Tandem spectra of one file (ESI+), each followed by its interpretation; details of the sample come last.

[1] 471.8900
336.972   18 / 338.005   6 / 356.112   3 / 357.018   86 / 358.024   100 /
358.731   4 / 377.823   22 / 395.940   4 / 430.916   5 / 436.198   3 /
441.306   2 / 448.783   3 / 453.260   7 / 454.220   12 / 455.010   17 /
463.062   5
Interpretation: Likely inorganic or metal-containing ion. This scan alone may not settle the call. It comes off at 5.4 min.

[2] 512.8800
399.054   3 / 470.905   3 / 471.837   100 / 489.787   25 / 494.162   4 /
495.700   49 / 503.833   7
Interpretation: Likely inorganic or metal-containing ion. It comes off at 5.5 min.

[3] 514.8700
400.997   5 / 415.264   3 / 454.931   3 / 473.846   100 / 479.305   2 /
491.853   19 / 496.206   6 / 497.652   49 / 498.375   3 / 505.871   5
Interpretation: Likely inorganic or metal-containing ion. This scan alone may not settle the call. It comes off at 5.6 min.

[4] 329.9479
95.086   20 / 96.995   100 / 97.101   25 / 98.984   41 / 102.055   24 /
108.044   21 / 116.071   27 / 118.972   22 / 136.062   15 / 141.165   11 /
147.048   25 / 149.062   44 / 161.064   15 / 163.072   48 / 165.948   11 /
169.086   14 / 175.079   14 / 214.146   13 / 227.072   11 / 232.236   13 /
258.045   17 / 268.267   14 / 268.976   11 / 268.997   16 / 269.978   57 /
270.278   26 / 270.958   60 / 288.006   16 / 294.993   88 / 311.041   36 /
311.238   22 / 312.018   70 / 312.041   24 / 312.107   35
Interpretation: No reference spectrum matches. No confident formula. Low-mass fragments fit 116.071 C5H10NO2+, 108.044 C6H6NO+, 102.055 C4H8NO2+, 97.101 C7H13+, 95.086 C7H11+. It comes off at 5.6 min.

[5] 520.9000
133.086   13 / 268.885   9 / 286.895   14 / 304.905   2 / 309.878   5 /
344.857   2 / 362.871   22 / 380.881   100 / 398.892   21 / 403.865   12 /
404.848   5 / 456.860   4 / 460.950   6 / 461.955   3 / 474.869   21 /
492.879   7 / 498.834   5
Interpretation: Likely inorganic or metal-containing ion. It comes off at 5.6 min.

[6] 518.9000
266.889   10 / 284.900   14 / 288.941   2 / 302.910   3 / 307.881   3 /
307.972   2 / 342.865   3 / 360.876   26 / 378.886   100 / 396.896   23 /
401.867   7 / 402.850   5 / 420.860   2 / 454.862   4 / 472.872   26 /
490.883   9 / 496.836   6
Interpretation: Likely inorganic or metal-containing ion. It comes off at 5.7 min.

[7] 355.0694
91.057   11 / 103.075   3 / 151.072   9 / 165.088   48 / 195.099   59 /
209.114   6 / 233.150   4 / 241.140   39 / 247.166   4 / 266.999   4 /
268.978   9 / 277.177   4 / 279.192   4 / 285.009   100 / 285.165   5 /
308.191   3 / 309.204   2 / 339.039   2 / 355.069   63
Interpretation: Likely siloxane background ion. It comes off at 5.8 min.

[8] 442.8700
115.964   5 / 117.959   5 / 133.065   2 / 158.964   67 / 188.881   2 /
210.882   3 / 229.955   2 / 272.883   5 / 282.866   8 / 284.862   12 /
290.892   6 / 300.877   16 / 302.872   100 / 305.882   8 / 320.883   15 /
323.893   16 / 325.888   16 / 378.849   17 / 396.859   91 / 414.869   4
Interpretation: Likely inorganic or metal-containing ion. It comes off at 5.8 min.

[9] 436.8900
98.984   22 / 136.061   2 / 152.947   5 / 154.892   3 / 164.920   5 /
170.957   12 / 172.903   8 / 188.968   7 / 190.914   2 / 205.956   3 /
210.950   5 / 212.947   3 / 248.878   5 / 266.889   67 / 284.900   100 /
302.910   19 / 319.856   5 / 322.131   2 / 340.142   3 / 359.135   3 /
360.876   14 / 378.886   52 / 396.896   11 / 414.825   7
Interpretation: Likely inorganic or metal-containing ion. It comes off at 5.8 min.

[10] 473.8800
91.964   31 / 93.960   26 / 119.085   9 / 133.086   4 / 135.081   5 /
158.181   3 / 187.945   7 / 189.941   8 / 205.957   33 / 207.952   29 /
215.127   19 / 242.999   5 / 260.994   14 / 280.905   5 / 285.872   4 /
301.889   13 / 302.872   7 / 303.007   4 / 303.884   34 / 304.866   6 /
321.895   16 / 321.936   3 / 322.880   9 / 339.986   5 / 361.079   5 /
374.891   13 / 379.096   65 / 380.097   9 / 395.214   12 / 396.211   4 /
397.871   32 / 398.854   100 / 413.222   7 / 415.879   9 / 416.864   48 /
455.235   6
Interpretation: Likely inorganic or metal-containing ion. It comes off at 6.0 min.

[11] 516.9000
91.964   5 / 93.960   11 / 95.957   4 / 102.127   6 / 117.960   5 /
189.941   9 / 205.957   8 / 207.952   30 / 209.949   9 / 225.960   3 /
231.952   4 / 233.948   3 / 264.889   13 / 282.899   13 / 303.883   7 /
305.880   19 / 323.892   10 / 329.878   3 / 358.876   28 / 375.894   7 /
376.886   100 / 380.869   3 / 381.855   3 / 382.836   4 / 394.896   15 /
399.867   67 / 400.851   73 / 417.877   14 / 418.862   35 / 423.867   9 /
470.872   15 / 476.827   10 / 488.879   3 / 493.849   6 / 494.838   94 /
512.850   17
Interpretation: Likely inorganic or metal-containing ion. It comes off at 6.0 min.

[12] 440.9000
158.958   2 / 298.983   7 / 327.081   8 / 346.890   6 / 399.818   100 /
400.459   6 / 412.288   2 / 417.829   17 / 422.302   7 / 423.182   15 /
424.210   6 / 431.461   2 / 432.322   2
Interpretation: Likely inorganic or metal-containing ion. This scan alone may not settle the call. It comes off at 6.2 min.

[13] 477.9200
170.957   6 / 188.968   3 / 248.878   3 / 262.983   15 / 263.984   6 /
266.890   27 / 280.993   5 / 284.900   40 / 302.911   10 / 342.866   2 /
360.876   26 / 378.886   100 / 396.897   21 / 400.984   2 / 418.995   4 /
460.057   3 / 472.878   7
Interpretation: Likely inorganic or metal-containing ion. It comes off at 6.2 min.

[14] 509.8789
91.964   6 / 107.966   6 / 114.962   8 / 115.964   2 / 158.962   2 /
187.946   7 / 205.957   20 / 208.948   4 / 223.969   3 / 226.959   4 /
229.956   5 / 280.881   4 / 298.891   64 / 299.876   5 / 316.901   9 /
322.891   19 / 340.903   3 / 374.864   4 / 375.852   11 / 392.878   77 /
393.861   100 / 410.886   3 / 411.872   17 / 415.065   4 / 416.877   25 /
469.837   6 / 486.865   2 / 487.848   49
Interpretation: Likely inorganic or metal-containing ion. It comes off at 6.3 min.

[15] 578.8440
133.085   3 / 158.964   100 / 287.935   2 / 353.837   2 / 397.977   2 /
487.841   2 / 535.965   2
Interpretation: Likely inorganic or metal-containing ion. It comes off at 6.3 min.

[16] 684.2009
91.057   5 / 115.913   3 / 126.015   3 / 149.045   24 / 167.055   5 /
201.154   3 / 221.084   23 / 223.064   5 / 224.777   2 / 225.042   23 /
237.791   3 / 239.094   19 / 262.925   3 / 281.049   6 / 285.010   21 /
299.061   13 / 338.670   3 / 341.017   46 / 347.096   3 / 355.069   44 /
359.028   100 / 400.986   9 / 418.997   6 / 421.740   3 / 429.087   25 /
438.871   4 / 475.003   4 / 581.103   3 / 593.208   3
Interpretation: Likely siloxane background ion. It comes off at 6.3 min.

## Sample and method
Source: Homo sapiens
MS platform: LTQ Orbitrap Velos
Preparation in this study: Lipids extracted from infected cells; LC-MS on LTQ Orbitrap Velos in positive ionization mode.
This injection: method: lipidomics, positive ionization, LTQ Orbitrap Velos; strain: 2B4; treatment: icSARS-CoV delta ORF6 mutant infection; dose: MOI 5; material: cells; time: 48 h post-infection
Project: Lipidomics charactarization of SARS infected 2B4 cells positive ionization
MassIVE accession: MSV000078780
